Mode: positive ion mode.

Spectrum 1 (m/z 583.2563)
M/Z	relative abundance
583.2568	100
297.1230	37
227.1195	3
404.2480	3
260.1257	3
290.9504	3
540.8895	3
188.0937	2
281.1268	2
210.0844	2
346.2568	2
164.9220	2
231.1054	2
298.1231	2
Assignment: Tentative composition C33H35N4O6+. tR 3.7 min.
Peak formulas, by exact mass: 583.2568 = C33H35N4O6+ precursor; 298.1231 = C21H16NO+; 281.1268 = C12H17N4O4+; 260.1257 = C10H18N3O5+; 227.1195 = C14H15N2O+; 188.0937 = C8H14NO4+

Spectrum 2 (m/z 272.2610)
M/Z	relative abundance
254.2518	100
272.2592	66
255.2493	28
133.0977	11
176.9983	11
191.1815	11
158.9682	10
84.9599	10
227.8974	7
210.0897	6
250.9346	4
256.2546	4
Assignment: The ion is C16H34NO2+. A better scan would help confirm this. tR 3.8 min.

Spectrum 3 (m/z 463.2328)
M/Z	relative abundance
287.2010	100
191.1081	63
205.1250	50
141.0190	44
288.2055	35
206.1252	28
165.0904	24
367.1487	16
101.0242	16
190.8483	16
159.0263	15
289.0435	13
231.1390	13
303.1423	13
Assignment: Tentative composition C25H35O8+. A better scan would help confirm this. tR 3.8 min.
Peak formulas, by exact mass: 303.1423 = C14H23O7+; 287.2010 = C19H27O2+; 231.1390 = C15H19O2+; 191.1081 = C12H15O2+; 165.0904 = C10H13O2+; 141.0190 = C6H5O4+; 101.0242 = C4H5O3+

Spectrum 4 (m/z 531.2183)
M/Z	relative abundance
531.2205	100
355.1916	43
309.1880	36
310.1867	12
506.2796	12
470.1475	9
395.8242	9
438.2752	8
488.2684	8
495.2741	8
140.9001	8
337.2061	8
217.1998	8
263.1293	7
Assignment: The ion is C26H36NaO10+. A better scan would help confirm this. tR 3.8 min.

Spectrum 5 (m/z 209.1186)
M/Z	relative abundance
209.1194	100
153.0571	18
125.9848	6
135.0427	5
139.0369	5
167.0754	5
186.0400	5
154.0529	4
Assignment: The ion is C12H17O3+. A better scan would help confirm this. tR 3.8 min.

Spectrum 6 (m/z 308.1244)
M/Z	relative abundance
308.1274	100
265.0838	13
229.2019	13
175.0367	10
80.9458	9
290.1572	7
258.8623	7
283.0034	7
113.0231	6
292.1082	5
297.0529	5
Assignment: Tentative composition C17H19NNaO3+. This ion alone may not settle the call. tR 3.9 min.

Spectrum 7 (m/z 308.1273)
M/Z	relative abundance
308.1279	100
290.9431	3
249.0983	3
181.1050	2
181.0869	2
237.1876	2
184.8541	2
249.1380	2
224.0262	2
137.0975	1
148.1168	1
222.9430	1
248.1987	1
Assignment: The ion is C17H19NNaO3+. This ion alone may not settle the call. tR 3.9 min.

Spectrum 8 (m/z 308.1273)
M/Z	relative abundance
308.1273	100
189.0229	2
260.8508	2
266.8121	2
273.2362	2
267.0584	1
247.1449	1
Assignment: The ion is C17H19NNaO3+. This ion alone may not settle the call. tR 3.9 min.

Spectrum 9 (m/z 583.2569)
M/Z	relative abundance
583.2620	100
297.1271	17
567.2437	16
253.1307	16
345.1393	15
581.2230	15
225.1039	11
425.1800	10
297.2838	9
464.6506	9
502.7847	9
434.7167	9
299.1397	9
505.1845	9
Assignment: Tentative composition C33H35N4O6+. A better scan would help confirm this. tR 4.0 min.
Peak formulas, by exact mass: 583.2620 = C33H35N4O6+ precursor; 505.1845 = C30H25N4O4+ (loss of C3H10O2); 345.1393 = C25H17N2+; 299.1397 = C17H19N2O3+; 253.1307 = C11H17N4O3+; 225.1039 = C14H13N2O+

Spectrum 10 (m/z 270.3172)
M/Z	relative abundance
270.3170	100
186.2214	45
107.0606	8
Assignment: The ion is C18H40N+. Likely class: Organonitrogen compounds. A better scan would help confirm this. tR 4.1 min.
Peak formulas, by exact mass: 270.3170 = C18H40N+ precursor; 186.2214 = C12H28N+ (loss of C6H12)

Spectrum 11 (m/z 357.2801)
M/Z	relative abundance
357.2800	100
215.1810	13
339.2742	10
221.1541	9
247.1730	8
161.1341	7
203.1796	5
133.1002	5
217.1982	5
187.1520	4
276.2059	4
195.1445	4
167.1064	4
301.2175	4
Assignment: The ion is C24H37O2+. tR 4.1 min.

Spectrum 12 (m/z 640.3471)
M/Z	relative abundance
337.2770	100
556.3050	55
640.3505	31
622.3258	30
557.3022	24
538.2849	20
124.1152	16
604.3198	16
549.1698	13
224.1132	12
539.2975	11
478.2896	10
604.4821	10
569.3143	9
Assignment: Ion C38H46N3O6+, likely [2M+NH4]+ of C19H21NO3; structure open. This ion alone may not settle the call. tR 4.1 min.
Peak formulas, by exact mass: 622.3258 = C38H44N3O5+ (loss of H2O); 604.3198 = C38H42N3O4+ (loss of 2 H2O); 557.3022 = C34H41N2O5+ (loss of C4H5NO); 556.3050 = C35H42NO5+ (loss of C3H4N2O); 478.2896 = C32H36N3O+; 337.2770 = C21H37O3+; 224.1132 = C8H18NO6+

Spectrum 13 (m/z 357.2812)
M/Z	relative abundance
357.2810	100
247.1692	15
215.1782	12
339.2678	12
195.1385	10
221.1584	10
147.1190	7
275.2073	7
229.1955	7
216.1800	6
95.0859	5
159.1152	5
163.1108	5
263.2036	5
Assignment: The ion is C24H37O2+. tR 4.1 min.

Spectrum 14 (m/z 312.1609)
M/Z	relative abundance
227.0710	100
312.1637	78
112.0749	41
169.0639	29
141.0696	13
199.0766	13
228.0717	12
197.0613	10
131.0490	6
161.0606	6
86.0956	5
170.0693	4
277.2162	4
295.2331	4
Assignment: Likely Piperettine, O=C(C=CC=CC=Cc1ccc2c(c1)OCO2)N1CCCCC1 (C19H21NO3, [M+H]+). Likely class: Benzodioxoles. tR 4.2 min.
Chance of each structure for C19H21NO3 [M+H]+: Piperettine, O=C(C=CC=CC=Cc1ccc2c(c1)OCO2)N1CCCCC1 (71%); not listed (29%)
Peak formulas, by exact mass: 312.1637 = C19H22NO3+ precursor; 227.0710 = C14H11O3+ (*C(=O)C=CC=CC=Cc1ccc2c(c1)OCO2); 199.0766 = C13H11O2+ (*C=CC=CC=Cc1ccc2c(c1)OCO2); 197.0613 = C13H9O2+; 161.0606 = C10H9O2+; 141.0696 = C11H9+; 131.0490 = C9H7O+; 112.0749 = C6H10NO+ (*C(=O)N1CCCCC1); 86.0956 = C5H12N+ (*N1CCCCC1)

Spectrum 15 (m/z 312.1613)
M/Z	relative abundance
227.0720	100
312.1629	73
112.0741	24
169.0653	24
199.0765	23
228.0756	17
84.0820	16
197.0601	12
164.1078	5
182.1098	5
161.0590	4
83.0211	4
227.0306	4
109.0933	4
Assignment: Tentatively Piperettine, O=C(C=CC=CC=Cc1ccc2c(c1)OCO2)N1CCCCC1 (C19H21NO3, [M+H]+). Likely class: Benzodioxoles. tR 4.2 min.
Chance of each structure for C19H21NO3 [M+H]+: Piperettine, O=C(C=CC=CC=Cc1ccc2c(c1)OCO2)N1CCCCC1 (69%); not listed (31%)
Peak formulas, by exact mass: 312.1629 = C19H22NO3+ precursor; 227.0720 = C14H11O3+ (loss of C5H11N); 199.0765 = C13H11O2+; 197.0601 = C13H9O2+; 169.0653 = C12H9O+; 164.1078 = C10H14NO+; 161.0590 = C10H9O2+; 84.0820 = C5H10N+

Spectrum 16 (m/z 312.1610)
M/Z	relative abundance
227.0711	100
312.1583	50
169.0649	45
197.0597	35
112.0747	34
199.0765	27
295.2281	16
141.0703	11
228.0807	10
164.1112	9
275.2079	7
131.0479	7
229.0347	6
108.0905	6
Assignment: Tentatively Piperettine, O=C(C=CC=CC=Cc1ccc2c(c1)OCO2)N1CCCCC1 (C19H21NO3, [M+H]+). Likely class: Benzodioxoles. tR 4.2 min.
Chance of each structure for C19H21NO3 [M+H]+: Piperettine, O=C(C=CC=CC=Cc1ccc2c(c1)OCO2)N1CCCCC1 (68%); not listed (32%)
Peak formulas, by exact mass: 312.1583 = C19H22NO3+ precursor; 228.0807 = C17H10N+ (loss of C2H12O3); 227.0711 = C14H11O3+ (loss of C5H11N); 199.0765 = C13H11O2+; 197.0597 = C13H9O2+; 169.0649 = C12H9O+; 141.0703 = C11H9+; 112.0747 = C6H10NO+

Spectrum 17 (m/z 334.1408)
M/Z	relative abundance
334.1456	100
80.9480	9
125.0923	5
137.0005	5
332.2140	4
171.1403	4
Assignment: Tentative composition C19H21NNaO3+. This ion alone may not settle the call. tR 4.2 min.

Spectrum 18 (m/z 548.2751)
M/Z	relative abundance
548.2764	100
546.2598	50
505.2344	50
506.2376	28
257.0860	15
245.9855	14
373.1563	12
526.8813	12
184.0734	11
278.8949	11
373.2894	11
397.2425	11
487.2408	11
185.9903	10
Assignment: Tentative composition C27H44NNaO7P+. This ion alone may not settle the call. tR 4.2 min.

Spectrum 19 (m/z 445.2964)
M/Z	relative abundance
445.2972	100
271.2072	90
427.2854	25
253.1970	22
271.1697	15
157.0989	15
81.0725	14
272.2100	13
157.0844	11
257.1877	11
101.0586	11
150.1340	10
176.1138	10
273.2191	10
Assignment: Tentative composition C27H41O5+. tR 4.4 min.

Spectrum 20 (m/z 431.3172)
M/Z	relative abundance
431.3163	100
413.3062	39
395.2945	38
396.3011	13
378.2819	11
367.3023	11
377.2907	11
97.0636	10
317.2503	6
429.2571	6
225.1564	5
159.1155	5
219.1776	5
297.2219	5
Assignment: Likely CC(CCCC(C)C1CCC2C3C(O)CC4=CC(=O)CCC4(C)C3CCC12C)C(=O)O (C27H42O4, [M+H]+). tR 4.4 min.
Chance of each structure for C27H42O4 [M+H]+: CC(CCCC(C)C1CCC2C3C(O)CC4=CC(=O)CCC4(C)C3CCC12C)C(=O)O (71%); CC12CCC(=O)C=C1CC(CCCCCCC(=O)O)C1C2CCC2(C)C1CCC2(C)O (5%); not listed (24%)
Peak formulas, by exact mass: 431.3163 = C27H43O4+ precursor; 413.3062 = C27H41O3+ (loss of H2O); 395.2945 = C27H39O2+ (loss of 2 H2O); 367.3023 = C26H39O+ (loss of CH2O2 + H2O); 317.2503 = C21H33O2+ (*C(C)C1CCC2C3C(O)CC4=CC(=O)CCC4(C)C3CCC12C); 297.2219 = C21H29O+

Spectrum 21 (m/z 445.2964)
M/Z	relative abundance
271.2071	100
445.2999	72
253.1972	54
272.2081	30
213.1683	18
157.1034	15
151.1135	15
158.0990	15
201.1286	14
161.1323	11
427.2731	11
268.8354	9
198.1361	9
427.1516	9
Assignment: Ion C27H41O5+, likely [M+H]+ of C27H40O5; structure open. Likely class: Steroids and steroid derivatives. tR 4.4 min.
Chance of each structure for C27H40O5 [M+H]+: CC12CCC3C(CC=C4CC(OC(=O)CCCCCCC(=O)O)CCC43C)C1CCC2=O (39%); not listed (61%)
Peak formulas, by exact mass: 445.2999 = C27H41O5+ precursor; 271.2071 = C19H27O+; 253.1972 = C19H25+; 201.1286 = C14H17O+; 161.1323 = C12H17+; 151.1135 = C10H15O+

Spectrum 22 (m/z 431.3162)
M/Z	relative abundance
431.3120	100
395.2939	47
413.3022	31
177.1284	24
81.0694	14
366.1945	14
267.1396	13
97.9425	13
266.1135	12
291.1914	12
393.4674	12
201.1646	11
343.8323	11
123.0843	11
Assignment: Precursor loses 2 H2O to 395.2939. Candidate ion formulas, none certain: C22H43N2O6+ (50% of fragment height). tR 4.4 min.

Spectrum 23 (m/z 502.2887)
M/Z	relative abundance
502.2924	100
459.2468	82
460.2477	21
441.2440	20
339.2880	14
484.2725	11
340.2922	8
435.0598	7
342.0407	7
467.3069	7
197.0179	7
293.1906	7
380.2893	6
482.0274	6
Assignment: Ion C23H46NNaO7P+, likely [M+Na]+ of C23H46NO7P; structure open. Likely class: Glycerophospholipids. A better scan would help confirm this. tR 4.4 min.
Peak formulas, by exact mass: 502.2924 = C23H46NNaO7P+ precursor; 459.2468 = C21H41NaO7P+ (loss of C2H5N); 293.1906 = C14H30O4P+; 197.0179 = C3H11NaO6P+

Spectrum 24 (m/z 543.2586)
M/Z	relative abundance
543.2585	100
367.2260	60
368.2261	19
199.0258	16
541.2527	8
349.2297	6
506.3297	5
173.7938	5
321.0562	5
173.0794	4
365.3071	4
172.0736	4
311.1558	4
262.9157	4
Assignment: Tentative composition C28H40NaO9+. tR 4.4 min.
Peak formulas, by exact mass: 367.2260 = C22H32NaO3+; 199.0258 = C8H7O6+; 173.0794 = C6H14NaO4+

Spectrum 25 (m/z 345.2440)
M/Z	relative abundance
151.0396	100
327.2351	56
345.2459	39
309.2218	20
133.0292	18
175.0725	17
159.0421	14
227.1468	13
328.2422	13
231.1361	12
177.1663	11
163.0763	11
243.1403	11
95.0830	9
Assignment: Ion C22H33O3+, likely [M+H]+ of C22H32O3; structure open. tR 4.4 min.
Chance of each structure for C22H32O3 [M+H]+: anacardic acid diene, CCCC=CCC=CCCCCCCCc1cccc(O)c1C(=O)O (39%); CC=CCCCC=CCCCCCCCc1cccc(O)c1C(=O)O (in silico) (3%); not listed (58%)
Peak formulas, by exact mass: 345.2459 = C22H33O3+ precursor; 327.2351 = C22H31O2+ (loss of H2O); 309.2218 = C22H29O+ (loss of 2 H2O); 243.1403 = C16H19O2+; 163.0763 = C10H11O2+; 151.0396 = C8H7O3+; 133.0292 = C8H5O2+

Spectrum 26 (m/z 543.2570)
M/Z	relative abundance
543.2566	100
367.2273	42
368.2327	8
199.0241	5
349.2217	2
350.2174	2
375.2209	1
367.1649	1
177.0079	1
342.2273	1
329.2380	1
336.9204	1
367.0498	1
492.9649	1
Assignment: Tentatively CC(=O)C1(OC2OC(C(=O)O)C(O)C(O)C2O)CCC2C3CC(C)C4=CC(=O)CCC4(C)C3CCC21C or a related isomer (C28H40O9, [M+Na]+). tR 4.5 min.
Chance of each structure for C28H40O9 [M+Na]+: CC(=O)C1(OC2OC(C(=O)O)C(O)C(O)C2O)CCC2C3CC(C)C4=CC(=O)CCC4(C)C3CCC21C (41%); CC(=O)C1C(OC2OC(C(=O)O)C(O)C(O)C2O)CC2C3CC(C)C4=CC(=O)CCC4(C)C3CCC21C (14%); not listed (45%)
Peak formulas, by exact mass: 543.2566 = C28H40NaO9+ precursor; 349.2217 = C17H33O7+; 199.0241 = C8H7O6+

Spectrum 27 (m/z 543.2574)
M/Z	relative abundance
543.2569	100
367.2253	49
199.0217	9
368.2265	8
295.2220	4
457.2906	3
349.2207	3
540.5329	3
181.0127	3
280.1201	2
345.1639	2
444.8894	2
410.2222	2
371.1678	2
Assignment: Tentative composition C28H40NaO9+. tR 4.5 min.
Peak formulas, by exact mass: 543.2569 = C28H40NaO9+ precursor; 367.2253 = C22H32NaO3+; 199.0217 = C6H8NaO6+

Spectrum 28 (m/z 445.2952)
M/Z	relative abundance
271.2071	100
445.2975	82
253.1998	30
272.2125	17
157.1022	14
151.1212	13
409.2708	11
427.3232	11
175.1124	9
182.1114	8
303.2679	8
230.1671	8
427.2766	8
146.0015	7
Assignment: Tentative composition C27H41O5+. A better scan would help confirm this. tR 4.5 min.
Peak formulas, by exact mass: 445.2975 = C27H41O5+ precursor; 303.2679 = C21H35O+; 271.2071 = C19H27O+; 175.1124 = C12H15O+; 157.1022 = C12H13+

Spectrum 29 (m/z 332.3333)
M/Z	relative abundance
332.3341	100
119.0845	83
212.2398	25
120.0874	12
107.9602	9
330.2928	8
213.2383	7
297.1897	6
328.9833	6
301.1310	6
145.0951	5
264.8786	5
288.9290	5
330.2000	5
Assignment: Likely Benzyl-dimethyl-tetradecylammonium, CCCCCCCCCCCCCC[N+](C)(C)Cc1ccccc1 or a close isomer (C23H42N, [M]+). Likely class: Benzene and substituted derivatives. A better scan would help confirm this. tR 4.5 min.
Chance of each structure for C23H42N [M]+: Benzyl-dimethyl-tetradecylammonium, CCCCCCCCCCCCCC[N+](C)(C)Cc1ccccc1 (86%); not listed (14%)
Peak formulas, by exact mass: 332.3341 = C23H42N+ precursor; 212.2398 = C14H30N+; 119.0845 = C9H11+

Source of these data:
Species: Homo sapiens
Mass spectrometer: maXis
Preparation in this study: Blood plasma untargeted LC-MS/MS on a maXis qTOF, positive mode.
Run details: clinical group: after antibiotics; method: LC-MS/MS positive mode maXis; treatment: probe drugs (omeprazole, dextromethorphan, caffeine, midazolam); material: blood plasma; time: 120 min after dosing
Title: INN - Drug Metabolism Blood
